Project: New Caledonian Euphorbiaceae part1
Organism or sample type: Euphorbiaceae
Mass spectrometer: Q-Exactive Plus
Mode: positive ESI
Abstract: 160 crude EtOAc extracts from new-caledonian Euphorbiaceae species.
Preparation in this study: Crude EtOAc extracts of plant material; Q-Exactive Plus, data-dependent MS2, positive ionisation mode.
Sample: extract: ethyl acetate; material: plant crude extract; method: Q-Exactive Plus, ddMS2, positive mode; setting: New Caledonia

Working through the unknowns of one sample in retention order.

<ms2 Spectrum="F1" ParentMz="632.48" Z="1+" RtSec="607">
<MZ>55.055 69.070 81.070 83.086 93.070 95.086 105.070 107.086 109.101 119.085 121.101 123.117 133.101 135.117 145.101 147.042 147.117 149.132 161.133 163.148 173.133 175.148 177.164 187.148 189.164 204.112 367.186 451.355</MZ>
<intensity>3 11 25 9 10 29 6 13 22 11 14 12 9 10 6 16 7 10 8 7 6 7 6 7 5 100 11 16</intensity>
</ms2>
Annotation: Low-mass fragments fit 173.133 C13H17+, 163.148 C12H19+, 161.133 C12H17+, 147.117 C11H15+, 145.101 C11H13+, 123.117 C9H15+, 119.085 C9H11+, 109.101 C8H13+, 107.086 C8H11+, 105.070 C8H9+, 95.086 C7H11+, 93.070 C7H9+, 83.086 C6H11+, 81.070 C6H9+, 69.070 C5H9+. No formula scored well. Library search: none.

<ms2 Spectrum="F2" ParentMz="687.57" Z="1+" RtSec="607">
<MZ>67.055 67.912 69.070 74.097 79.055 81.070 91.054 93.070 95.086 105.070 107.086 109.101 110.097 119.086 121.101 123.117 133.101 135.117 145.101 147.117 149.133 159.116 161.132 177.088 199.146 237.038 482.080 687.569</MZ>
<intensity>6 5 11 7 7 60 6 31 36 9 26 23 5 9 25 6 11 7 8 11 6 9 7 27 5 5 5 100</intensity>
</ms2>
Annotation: Low-mass fragments fit 161.132 C12H17+, 147.117 C11H15+, 123.117 C9H15+, 119.086 C9H11+, 109.101 C8H13+, 107.086 C8H11+, 105.070 C8H9+, 95.086 C7H11+, 93.070 C7H9+, 91.054 C7H7+, 81.070 C6H9+, 79.055 C6H7+, 74.097 C4H12N+, 69.070 C5H9+. No formula scored well. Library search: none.

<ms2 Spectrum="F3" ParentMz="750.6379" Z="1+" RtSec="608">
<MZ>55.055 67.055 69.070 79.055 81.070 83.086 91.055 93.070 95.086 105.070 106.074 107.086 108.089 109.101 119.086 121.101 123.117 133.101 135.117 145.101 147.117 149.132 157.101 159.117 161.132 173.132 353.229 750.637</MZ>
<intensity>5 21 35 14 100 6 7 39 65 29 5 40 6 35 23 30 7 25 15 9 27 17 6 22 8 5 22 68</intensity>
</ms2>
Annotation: Low-mass fragments fit 159.117 C12H15+, 149.132 C11H17+, 147.117 C11H15+, 145.101 C11H13+, 123.117 C9H15+, 119.086 C9H11+, 109.101 C8H13+, 107.086 C8H11+, 105.070 C8H9+, 95.086 C7H11+, 93.070 C7H9+, 91.055 C7H7+, 83.086 C6H11+, 81.070 C6H9+. No formula scored well. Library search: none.

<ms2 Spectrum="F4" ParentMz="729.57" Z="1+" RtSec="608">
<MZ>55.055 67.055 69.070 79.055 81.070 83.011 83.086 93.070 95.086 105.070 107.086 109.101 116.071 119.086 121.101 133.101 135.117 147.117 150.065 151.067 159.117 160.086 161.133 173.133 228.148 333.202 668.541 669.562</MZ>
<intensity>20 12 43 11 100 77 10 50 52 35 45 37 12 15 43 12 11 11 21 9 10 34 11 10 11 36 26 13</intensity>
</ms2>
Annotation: Low-mass fragments fit 161.133 C12H17+, 159.117 C12H15+, 147.117 C11H15+, 119.086 C9H11+, 116.071 C5H10NO2+, 109.101 C8H13+, 107.086 C8H11+, 105.070 C8H9+, 95.086 C7H11+, 93.070 C7H9+, 83.086 C6H11+, 81.070 C6H9+, 79.055 C6H7+, 67.055 C5H7+. No formula scored well. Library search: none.

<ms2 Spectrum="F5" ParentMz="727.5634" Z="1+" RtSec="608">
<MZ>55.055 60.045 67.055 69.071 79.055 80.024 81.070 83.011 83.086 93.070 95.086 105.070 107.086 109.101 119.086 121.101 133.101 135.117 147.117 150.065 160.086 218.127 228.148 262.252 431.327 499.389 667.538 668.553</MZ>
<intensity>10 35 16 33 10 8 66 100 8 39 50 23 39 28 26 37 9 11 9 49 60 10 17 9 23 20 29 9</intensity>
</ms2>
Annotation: Low-mass fragments fit 147.117 C11H15+, 119.086 C9H11+, 109.101 C8H13+, 107.086 C8H11+, 105.070 C8H9+, 95.086 C7H11+, 93.070 C7H9+, 83.086 C6H11+, 81.070 C6H9+, 79.055 C6H7+. No formula scored well. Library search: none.

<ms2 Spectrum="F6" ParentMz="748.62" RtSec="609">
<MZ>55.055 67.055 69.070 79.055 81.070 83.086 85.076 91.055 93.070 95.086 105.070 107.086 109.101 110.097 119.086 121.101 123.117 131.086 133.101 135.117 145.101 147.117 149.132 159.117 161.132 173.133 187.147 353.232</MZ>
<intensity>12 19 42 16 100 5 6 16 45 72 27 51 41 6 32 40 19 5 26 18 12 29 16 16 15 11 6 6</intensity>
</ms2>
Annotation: Low-mass fragments fit 173.133 C13H17+, 161.132 C12H17+, 159.117 C12H15+, 149.132 C11H17+, 147.117 C11H15+, 145.101 C11H13+, 123.117 C9H15+, 119.086 C9H11+, 110.097 C7H12N+, 109.101 C8H13+, 107.086 C8H11+, 105.070 C8H9+, 95.086 C7H11+, 93.070 C7H9+, 91.055 C7H7+, 85.076 C4H9N2+, 83.086 C6H11+, 81.070 C6H9+, 79.055 C6H7+. Possible markers: 91.055 (benzyl or tropylium). No formula scored well. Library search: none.

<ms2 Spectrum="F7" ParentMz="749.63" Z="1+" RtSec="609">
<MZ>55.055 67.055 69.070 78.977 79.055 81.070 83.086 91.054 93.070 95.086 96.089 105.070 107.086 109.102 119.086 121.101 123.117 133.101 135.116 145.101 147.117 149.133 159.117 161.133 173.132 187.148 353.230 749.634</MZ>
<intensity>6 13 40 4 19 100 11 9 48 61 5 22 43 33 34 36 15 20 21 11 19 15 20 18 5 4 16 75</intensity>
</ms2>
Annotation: Low-mass fragments fit 161.133 C12H17+, 159.117 C12H15+, 149.133 C11H17+, 147.117 C11H15+, 145.101 C11H13+, 123.117 C9H15+, 119.086 C9H11+, 109.102 C8H13+, 107.086 C8H11+, 105.070 C8H9+, 95.086 C7H11+, 93.070 C7H9+, 91.054 C7H7+, 83.086 C6H11+, 81.070 C6H9+, 79.055 C6H7+, 69.070 C5H9+. No formula scored well. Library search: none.

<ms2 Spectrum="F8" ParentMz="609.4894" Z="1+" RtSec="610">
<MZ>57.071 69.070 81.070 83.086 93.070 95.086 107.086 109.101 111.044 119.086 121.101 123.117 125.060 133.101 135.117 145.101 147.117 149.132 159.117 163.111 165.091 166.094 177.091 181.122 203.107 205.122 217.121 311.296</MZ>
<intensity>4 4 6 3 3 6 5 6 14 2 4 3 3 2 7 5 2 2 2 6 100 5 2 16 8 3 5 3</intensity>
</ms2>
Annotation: Low-mass fragments fit 163.111 C11H15O+, 111.044 C6H7O2+, 109.101 C8H13+, 95.086 C7H11+, 81.070 C6H9+. No formula scored well. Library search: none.

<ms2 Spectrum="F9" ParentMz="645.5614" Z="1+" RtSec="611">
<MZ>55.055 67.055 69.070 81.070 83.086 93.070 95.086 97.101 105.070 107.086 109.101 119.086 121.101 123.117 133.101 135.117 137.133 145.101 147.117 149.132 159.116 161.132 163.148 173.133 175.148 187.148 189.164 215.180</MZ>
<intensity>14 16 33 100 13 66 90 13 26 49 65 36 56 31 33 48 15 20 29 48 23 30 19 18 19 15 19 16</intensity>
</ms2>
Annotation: Low-mass fragments fit 173.133 C13H17+, 163.148 C12H19+, 161.132 C12H17+, 149.132 C11H17+, 147.117 C11H15+, 145.101 C11H13+, 137.133 C10H17+, 123.117 C9H15+, 119.086 C9H11+, 109.101 C8H13+, 107.086 C8H11+, 105.070 C8H9+, 97.101 C7H13+, 95.086 C7H11+, 93.070 C7H9+, 83.086 C6H11+, 81.070 C6H9+. No formula scored well. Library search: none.

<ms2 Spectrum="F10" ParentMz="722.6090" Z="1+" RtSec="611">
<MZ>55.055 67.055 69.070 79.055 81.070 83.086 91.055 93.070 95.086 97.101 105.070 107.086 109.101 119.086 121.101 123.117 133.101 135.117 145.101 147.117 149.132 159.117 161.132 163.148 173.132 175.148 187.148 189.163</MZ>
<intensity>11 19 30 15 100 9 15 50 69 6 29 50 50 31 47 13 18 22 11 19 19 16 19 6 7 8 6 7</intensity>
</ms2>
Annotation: Low-mass fragments fit 161.132 C12H17+, 159.117 C12H15+, 147.117 C11H15+, 145.101 C11H13+, 123.117 C9H15+, 119.086 C9H11+, 109.101 C8H13+, 107.086 C8H11+, 105.070 C8H9+, 97.101 C7H13+, 95.086 C7H11+, 93.070 C7H9+, 91.055 C7H7+, 83.086 C6H11+, 81.070 C6H9+, 79.055 C6H7+, 69.070 C5H9+. No formula scored well. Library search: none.

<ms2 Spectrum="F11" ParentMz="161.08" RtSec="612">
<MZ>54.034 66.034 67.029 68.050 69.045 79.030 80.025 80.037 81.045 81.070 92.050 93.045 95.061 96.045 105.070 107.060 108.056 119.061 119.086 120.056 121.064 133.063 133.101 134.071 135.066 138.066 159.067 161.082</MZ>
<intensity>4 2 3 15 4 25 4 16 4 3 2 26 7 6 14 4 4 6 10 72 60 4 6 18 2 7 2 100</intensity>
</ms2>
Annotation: Low-mass fragments fit 108.056 C5H6N3+, 107.060 C6H7N2+, 96.045 C5H6NO+, 95.061 C5H7N2+, 93.045 C5H5N2+, 79.030 C4H3N2+, 69.045 C3H5N2+. No formula scored well. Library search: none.

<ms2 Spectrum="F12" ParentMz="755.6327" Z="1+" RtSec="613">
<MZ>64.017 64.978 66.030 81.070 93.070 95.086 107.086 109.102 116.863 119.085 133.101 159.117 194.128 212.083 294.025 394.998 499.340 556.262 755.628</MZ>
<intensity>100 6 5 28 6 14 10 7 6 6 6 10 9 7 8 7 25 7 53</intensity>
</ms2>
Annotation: Low-mass fragments fit 159.117 C12H15+, 109.102 C8H13+, 107.086 C8H11+, 95.086 C7H11+, 93.070 C7H9+, 81.070 C6H9+. No formula scored well. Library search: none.

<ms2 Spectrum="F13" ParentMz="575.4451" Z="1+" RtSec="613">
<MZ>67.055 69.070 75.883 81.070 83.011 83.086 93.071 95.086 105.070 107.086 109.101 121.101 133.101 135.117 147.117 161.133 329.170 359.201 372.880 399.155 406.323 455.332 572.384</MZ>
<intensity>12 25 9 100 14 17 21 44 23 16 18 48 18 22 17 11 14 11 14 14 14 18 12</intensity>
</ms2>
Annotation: Low-mass fragments fit 161.133 C12H17+, 147.117 C11H15+, 109.101 C8H13+, 107.086 C8H11+, 105.070 C8H9+, 95.086 C7H11+, 83.086 C6H11+, 81.070 C6H9+. No formula scored well. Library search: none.

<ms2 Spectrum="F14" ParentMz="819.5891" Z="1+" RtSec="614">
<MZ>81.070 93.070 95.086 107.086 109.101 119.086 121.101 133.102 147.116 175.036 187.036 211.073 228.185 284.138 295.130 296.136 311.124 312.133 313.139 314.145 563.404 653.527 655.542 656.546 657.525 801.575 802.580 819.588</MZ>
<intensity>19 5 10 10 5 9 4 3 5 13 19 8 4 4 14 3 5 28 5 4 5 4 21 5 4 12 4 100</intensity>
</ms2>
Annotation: Low-mass fragments fit 119.086 C9H11+, 109.101 C8H13+, 107.086 C8H11+, 95.086 C7H11+, 93.070 C7H9+, 81.070 C6H9+. No formula scored well. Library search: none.

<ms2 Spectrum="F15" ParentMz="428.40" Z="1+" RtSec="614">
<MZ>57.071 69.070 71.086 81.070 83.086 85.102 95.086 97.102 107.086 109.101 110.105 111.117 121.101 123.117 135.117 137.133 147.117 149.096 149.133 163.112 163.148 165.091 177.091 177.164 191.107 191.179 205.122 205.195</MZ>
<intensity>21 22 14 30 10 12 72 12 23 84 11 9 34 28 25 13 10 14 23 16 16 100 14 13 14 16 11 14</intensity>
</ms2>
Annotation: Low-mass fragments fit 165.091 C10H13O2+, 163.148 C12H19+, 163.112 C11H15O+, 149.133 C11H17+, 149.096 C10H13O+, 147.117 C11H15+, 137.133 C10H17+, 123.117 C9H15+, 111.117 C8H15+, 109.101 C8H13+, 107.086 C8H11+, 97.102 C7H13+, 95.086 C7H11+, 85.102 C6H13+, 83.086 C6H11+, 81.070 C6H9+. No formula scored well. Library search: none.
